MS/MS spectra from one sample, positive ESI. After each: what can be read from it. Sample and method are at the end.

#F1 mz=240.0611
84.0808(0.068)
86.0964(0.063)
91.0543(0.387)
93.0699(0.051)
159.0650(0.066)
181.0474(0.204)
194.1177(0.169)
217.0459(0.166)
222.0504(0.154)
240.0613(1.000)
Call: Losses from the precursor: H2O to 222.0504. By mass alone: 86.0964 C5H12N+. Often a marker: 86.0964 (leucine or isoleucine immonium); isomers are possible. Formula: undetermined. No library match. It comes off at 3.0 min.

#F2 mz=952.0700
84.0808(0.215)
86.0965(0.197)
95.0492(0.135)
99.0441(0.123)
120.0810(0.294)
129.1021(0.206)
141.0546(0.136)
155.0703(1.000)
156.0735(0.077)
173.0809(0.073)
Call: By mass alone: 173.0809 C8H13O4+, 155.0703 C8H11O3+, 141.0546 C7H9O3+, 129.1021 C6H13N2O+, 120.0810 C8H10N+, 99.0441 C5H7O2+, 95.0492 C6H7O+, 86.0965 C5H12N+, 84.0808 C5H10N+. Often a marker: 120.0810 (phenylalanine immonium), 86.0965 (leucine or isoleucine immonium), 84.0808 (lysine or pipecolate immonium); isomers are possible. Formula: undetermined. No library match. It comes off at 5.5 min.

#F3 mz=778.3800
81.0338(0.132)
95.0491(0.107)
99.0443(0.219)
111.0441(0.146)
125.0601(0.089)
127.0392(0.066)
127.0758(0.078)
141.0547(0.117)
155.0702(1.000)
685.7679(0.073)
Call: By mass alone: 155.0702 C8H11O3+, 141.0547 C7H9O3+, 127.0758 C7H11O2+, 127.0392 C6H7O3+, 125.0601 C7H9O2+, 111.0441 C6H7O2+, 99.0443 C5H7O2+, 95.0491 C6H7O+, 81.0338 C5H5O+. Formula: undetermined. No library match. It comes off at 4.3 min.

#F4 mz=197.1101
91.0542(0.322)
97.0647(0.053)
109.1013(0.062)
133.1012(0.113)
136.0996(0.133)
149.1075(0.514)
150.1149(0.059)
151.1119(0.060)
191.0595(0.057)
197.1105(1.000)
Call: Losses from the precursor: CH4S to 149.1075. By mass alone: 149.1075 C9H13N2+, 133.1012 C10H13+, 109.1013 C8H13+, 91.0542 C7H7+. Often a marker: 91.0542 (benzyl or tropylium); isomers are possible. Formula candidates: C10H17N2S+ (73% of fragment height). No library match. It comes off at 3.6 min.

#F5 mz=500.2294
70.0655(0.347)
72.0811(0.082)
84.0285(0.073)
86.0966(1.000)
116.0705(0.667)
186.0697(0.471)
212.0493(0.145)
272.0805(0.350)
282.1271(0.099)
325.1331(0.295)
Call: By mass alone: 116.0705 C5H10NO2+, 86.0966 C5H12N+, 72.0811 C4H10N+, 70.0655 C4H8N+. Often a marker: 86.0966 (leucine or isoleucine immonium), 70.0655 (proline immonium); isomers are possible. Formula: undetermined. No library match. It comes off at 3.0 min.

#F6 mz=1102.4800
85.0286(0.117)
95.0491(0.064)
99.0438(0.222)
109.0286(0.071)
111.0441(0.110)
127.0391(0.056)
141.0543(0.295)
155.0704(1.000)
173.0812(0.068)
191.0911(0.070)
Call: C44H80NO30+; most likely C22H38O15 as [2M+NH4]+. No structure assigned. Another ion of the same compound would help confirm this. (p = 0.77). It comes off at 4.8 min.
Peak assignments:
- 191.0911 C8H15O5+
- 173.0812 C8H13O4+
- 155.0704 C8H11O3+
- 141.0543 C7H9O3+
- 127.0391 C6H7O3+
- 111.0441 C6H7O2+
- 109.0286 C6H5O2+
- 99.0438 C5H7O2+
- 95.0491 C6H7O+
- 85.0286 C4H5O2+

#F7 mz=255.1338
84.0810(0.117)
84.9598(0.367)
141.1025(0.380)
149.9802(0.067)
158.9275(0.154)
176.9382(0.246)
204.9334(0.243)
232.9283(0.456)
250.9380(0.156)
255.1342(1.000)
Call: By mass alone: 141.1025 C7H13N2O+, 84.0810 C5H10N+. Often a marker: 84.0810 (lysine or pipecolate immonium); isomers are possible. Formula: undetermined. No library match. It comes off at 3.0 min.

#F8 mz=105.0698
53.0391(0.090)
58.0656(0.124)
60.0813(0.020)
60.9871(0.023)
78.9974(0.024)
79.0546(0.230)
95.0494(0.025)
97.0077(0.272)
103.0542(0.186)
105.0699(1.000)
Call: Ion formula C8H9+; adduct and structure open. It comes off at 3.7 min.

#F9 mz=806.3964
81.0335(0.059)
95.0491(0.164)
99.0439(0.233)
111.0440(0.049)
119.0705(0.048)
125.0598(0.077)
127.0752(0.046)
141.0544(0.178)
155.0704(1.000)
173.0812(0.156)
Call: By mass alone: 173.0812 C8H13O4+, 155.0704 C8H11O3+, 141.0544 C7H9O3+, 125.0598 C7H9O2+, 99.0439 C5H7O2+, 95.0491 C6H7O+, 81.0335 C5H5O+. Formula: undetermined. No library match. It comes off at 5.1 min.

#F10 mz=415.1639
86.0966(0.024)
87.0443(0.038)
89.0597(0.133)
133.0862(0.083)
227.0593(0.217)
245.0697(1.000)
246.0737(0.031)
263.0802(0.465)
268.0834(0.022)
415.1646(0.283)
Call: By mass alone: 133.0862 C6H13O3+, 89.0597 C4H9O2+. Formula: undetermined. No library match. It comes off at 3.3 min.

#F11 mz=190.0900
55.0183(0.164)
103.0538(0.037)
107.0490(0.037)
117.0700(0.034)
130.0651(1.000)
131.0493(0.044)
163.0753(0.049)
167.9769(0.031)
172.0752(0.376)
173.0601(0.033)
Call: By mass alone: 55.0183 C3H3O+. Formula: undetermined. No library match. It comes off at 3.7 min.

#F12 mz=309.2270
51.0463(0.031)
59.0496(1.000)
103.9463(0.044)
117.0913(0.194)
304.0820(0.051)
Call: [M+H]+ of C15H32O6, probably PPG (5), CC(O)COC(C)COC(C)COC(C)COC(C)CO. Class: Organooxygen compounds. (p = 0.81). It comes off at 3.4 min.
Candidates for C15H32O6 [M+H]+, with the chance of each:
- PPG (5), CC(O)COC(C)COC(C)COC(C)COC(C)CO: 0.81
- CC(O)COC(C)COCC(C)OCC(C)OCC(C)O: 0.08
- CC(O)COCC(C)OC(C)COCC(C)OC(C)CO: 0.03
- none of these: 0.08
Peak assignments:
- 117.0913 C6H13O2+
- 59.0496 C3H7O+

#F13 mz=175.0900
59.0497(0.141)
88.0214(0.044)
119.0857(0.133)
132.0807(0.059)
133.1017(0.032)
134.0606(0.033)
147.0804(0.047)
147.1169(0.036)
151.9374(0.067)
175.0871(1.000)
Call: By mass alone: 59.0497 C3H7O+. Formula: undetermined. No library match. It comes off at 3.9 min.

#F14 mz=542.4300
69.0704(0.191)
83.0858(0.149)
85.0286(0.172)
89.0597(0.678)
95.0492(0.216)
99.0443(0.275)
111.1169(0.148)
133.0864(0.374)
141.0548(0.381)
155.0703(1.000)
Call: By mass alone: 155.0703 C8H11O3+, 141.0548 C7H9O3+, 133.0864 C6H13O3+, 111.1169 C8H15+, 99.0443 C5H7O2+, 95.0492 C6H7O+, 89.0597 C4H9O2+, 85.0286 C4H5O2+, 83.0858 C6H11+, 69.0704 C5H9+. Often a marker: 133.0864 (polyethylene glycol unit), 89.0597 (polyethylene glycol unit); isomers are possible. Formula: undetermined. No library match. It comes off at 5.4 min.

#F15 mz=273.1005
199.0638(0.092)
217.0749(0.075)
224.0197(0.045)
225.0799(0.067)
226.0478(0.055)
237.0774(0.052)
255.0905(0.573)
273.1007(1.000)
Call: Likely metal adduct ion. (p = 0.69). It comes off at 4.1 min.

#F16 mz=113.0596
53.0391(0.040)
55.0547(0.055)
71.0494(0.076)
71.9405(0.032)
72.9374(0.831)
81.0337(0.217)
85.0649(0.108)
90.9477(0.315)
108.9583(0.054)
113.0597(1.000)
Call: C6H9O2+; most likely C6H8O2 as [M+H]+. No structure assigned. It comes off at 5.4 min.

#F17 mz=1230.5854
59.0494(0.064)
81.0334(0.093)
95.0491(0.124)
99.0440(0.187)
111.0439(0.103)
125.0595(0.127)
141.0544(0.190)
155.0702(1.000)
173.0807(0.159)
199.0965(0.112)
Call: Best ion formula, uncertain: C59H92NO26+. (p = 0.69). It comes off at 5.2 min.
Peak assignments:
- 199.0965 C10H15O4+
- 173.0807 C8H13O4+
- 155.0702 C8H11O3+
- 141.0544 C7H9O3+
- 125.0595 C7H9O2+
- 111.0439 C6H7O2+
- 99.0440 C5H7O2+
- 95.0491 C6H7O+
- 81.0334 C5H5O+
- 59.0494 C3H7O+

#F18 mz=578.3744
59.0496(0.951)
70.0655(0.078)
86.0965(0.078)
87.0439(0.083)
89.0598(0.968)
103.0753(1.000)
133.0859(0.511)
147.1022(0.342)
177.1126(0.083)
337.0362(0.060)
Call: [M+NH4]+ of C25H52O13, probably COCCOCCOCCOCCOCCOCCOCCOCCOCCOCCOCCOCCO. Class: Organooxygen compounds. (p = 0.72). It comes off at 3.2 min.
Candidates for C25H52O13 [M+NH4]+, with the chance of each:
- COCCOCCOCCOCCOCCOCCOCCOCCOCCOCCOCCOCCO: 0.72
- none of these: 0.28
Peak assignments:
- 177.1126 C8H17O4+
- 147.1022 C7H15O3+
- 133.0859 C6H13O3+
- 103.0753 C5H11O2+
- 89.0598 C4H9O2+
- 87.0439 C4H7O2+
- 59.0496 C3H7O+

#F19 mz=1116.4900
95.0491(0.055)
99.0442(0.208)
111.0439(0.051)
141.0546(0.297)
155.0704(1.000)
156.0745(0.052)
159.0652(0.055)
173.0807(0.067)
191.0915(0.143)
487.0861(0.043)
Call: By mass alone: 159.0652 C7H11O4+, 155.0704 C8H11O3+, 141.0546 C7H9O3+, 111.0439 C6H7O2+, 99.0442 C5H7O2+, 95.0491 C6H7O+. Formula: undetermined. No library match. It comes off at 4.5 min.

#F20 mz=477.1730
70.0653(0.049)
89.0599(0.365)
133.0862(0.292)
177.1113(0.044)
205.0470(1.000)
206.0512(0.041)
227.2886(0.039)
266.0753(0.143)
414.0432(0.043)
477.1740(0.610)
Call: Best ion formula, uncertain: C22H30NaO10+. (p = 0.66). It comes off at 3.1 min.
Peak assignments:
- 477.1740 precursor
- 266.0753 C11H15NaO6+•
- 205.0470 C9H10NaO4+
- 177.1113 C8H17O4+
- 133.0862 C6H13O3+
- 89.0599 C4H9O2+

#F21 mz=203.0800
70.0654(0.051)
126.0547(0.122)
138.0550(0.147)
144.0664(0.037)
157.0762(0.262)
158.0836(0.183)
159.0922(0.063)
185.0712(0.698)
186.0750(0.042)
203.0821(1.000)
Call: By mass alone: 159.0922 C10H11N2+, 157.0762 C10H9N2+, 138.0550 C7H8NO2+, 126.0547 C6H8NO2+, 70.0654 C4H8N+. Formula: undetermined. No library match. It comes off at 3.0 min.

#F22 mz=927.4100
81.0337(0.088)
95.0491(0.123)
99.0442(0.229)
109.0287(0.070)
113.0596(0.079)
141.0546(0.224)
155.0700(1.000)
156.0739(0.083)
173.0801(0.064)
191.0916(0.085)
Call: By mass alone: 155.0700 C8H11O3+, 141.0546 C7H9O3+, 113.0596 C6H9O2+, 109.0287 C6H5O2+, 99.0442 C5H7O2+, 95.0491 C6H7O+, 81.0337 C5H5O+. Formula: undetermined. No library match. It comes off at 5.5 min.

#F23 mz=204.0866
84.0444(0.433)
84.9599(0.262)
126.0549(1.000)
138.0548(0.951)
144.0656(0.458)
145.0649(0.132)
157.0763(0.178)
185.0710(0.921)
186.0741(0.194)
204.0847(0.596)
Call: Likely N-acetylglucosamine, CC(=O)NC1C(O)OC(CO)C(O)C1O or a close isomer (C8H15NO6, [M+H-H2O]+). Class: Organooxygen compounds. (p = 0.74). It comes off at 3.0 min.
Candidates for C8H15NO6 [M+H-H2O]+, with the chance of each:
- N-acetylglucosamine, CC(=O)NC1C(O)OC(CO)C(O)C1O: 0.43
- N-Acetyl-D-Mannosamine, CC(=O)NC(C=O)C(O)C(O)C(O)CO: 0.05
- none of these: 0.52
Peak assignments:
- 204.0847 precursor
- 144.0656 C6H10NO3+ (C2H4O2 lost)
- 138.0548 C7H8NO2+ (CH6O3 lost)
- 126.0549 C6H8NO2+ (C2H6O3 lost)
- 84.0444 C4H6NO+

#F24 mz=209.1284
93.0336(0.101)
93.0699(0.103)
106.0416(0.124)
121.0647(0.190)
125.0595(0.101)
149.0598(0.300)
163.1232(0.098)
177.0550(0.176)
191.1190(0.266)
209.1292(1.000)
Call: Best ion formula, uncertain: C11H17N2O2+. (p = 0.58). It comes off at 3.4 min.
Peak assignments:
- 209.1292 precursor
- 163.1232 C10H15N2+ (CH2O2 lost)
- 149.0598 C9H9O2+ (C2H8N2 lost)
- 125.0595 C7H9O2+ (C4H8N2 lost)
- 121.0647 C8H9O+ (C3H8N2O lost)
- 106.0416 C7H6O+•
- 93.0699 C7H9+
- 93.0336 C6H5O+

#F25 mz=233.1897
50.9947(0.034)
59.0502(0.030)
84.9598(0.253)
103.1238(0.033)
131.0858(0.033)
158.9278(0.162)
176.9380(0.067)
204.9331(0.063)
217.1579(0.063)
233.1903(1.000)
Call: Best ion formula, uncertain: C16H25O+. The call may need more than this one scan. It comes off at 4.2 min.

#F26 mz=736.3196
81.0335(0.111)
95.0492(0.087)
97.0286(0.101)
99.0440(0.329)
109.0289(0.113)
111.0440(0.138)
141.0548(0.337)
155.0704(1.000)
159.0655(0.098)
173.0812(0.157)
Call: By mass alone: 159.0655 C7H11O4+, 155.0704 C8H11O3+, 141.0548 C7H9O3+, 111.0440 C6H7O2+, 109.0289 C6H5O2+, 99.0440 C5H7O2+, 97.0286 C5H5O2+, 95.0492 C6H7O+, 81.0335 C5H5O+. Formula candidates: C36H50NO15+ (88% of fragment height). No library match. It comes off at 5.4 min.

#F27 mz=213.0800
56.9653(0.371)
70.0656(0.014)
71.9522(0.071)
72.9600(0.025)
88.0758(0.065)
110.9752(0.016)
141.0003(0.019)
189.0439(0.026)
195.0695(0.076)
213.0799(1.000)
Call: Losses from the precursor: H2O to 195.0695. Formula: undetermined. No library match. It comes off at 3.3 min.

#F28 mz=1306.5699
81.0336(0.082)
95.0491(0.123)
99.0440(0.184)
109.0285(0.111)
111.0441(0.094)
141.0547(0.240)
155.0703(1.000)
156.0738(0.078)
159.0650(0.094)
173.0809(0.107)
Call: By mass alone: 173.0809 C8H13O4+, 155.0703 C8H11O3+, 141.0547 C7H9O3+, 111.0441 C6H7O2+, 109.0285 C6H5O2+, 99.0440 C5H7O2+, 95.0491 C6H7O+, 81.0336 C5H5O+. Formula: undetermined. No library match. It comes off at 5.4 min.

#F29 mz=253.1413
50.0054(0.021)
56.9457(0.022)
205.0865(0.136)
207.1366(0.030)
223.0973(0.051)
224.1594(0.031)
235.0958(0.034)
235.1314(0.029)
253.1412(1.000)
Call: Losses from the precursor: H2O to 235.1314, CH2O2 to 207.1366. Formula: undetermined. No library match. It comes off at 3.4 min.

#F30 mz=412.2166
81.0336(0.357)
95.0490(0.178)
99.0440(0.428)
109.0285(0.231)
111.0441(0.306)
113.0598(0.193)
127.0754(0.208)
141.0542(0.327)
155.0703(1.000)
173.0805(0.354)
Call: C17H34NO10+; most likely C17H30O10 as [M+NH4]+. No structure assigned. (p = 0.86). It comes off at 5.2 min.
Peak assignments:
- 173.0805 C8H13O4+
- 155.0703 C8H11O3+
- 141.0542 C7H9O3+
- 127.0754 C7H11O2+
- 113.0598 C6H9O2+
- 111.0441 C6H7O2+
- 109.0285 C6H5O2+
- 99.0440 C5H7O2+
- 95.0490 C6H7O+
- 81.0336 C5H5O+

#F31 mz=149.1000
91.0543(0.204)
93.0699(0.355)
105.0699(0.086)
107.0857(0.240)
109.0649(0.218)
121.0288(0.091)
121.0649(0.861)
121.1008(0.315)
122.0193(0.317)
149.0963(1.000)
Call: Formula: undetermined. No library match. It comes off at 3.3 min.

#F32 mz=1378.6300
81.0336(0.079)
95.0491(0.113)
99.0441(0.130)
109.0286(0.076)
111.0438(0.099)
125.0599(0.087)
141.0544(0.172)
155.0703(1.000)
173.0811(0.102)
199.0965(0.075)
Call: By mass alone: 173.0811 C8H13O4+, 155.0703 C8H11O3+, 141.0544 C7H9O3+, 125.0599 C7H9O2+, 111.0438 C6H7O2+, 109.0286 C6H5O2+, 99.0441 C5H7O2+, 95.0491 C6H7O+, 81.0336 C5H5O+. Formula: undetermined. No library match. It comes off at 5.3 min.

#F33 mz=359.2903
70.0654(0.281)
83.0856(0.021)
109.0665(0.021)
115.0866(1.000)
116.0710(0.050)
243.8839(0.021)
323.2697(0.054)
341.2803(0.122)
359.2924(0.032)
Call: Likely 3-hydroxytetradecanoyl ornithine, CCCCCCCCCCCC(O)CC(=O)NC(CCCN)C(=O)O or a close isomer (C19H38N2O4, [M+H]+). Class: Carboxylic acids and derivatives. (p = 0.83). It comes off at 4.9 min.
Candidates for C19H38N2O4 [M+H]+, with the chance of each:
- 3-hydroxytetradecanoyl ornithine, CCCCCCCCCCCC(O)CC(=O)NC(CCCN)C(=O)O: 0.83
- none of these: 0.17
Peak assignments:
- 359.2924 precursor
- 341.2803 C19H37N2O3+ (H2O lost)
- 323.2697 C19H35N2O2+ (2 H2O lost)
- 116.0710 C5H10NO2+
- 115.0866 C5H11N2O+
- 70.0654 C4H8N+

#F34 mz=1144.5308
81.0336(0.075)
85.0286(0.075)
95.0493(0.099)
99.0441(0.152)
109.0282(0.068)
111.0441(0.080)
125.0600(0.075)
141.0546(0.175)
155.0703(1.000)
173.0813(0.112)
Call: By mass alone: 155.0703 C8H11O3+, 141.0546 C7H9O3+, 125.0600 C7H9O2+, 111.0441 C6H7O2+, 109.0282 C6H5O2+, 99.0441 C5H7O2+, 95.0493 C6H7O+, 85.0286 C4H5O2+, 81.0336 C5H5O+. Formula: undetermined. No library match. It comes off at 5.0 min.

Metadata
Species: Homo sapiens
MS platform: Q Exactive
Extract: 80% methanol
Time: waking
Material: saliva
Project: SEED - Saliva Dataset
Keywords: saliva, human, SEED
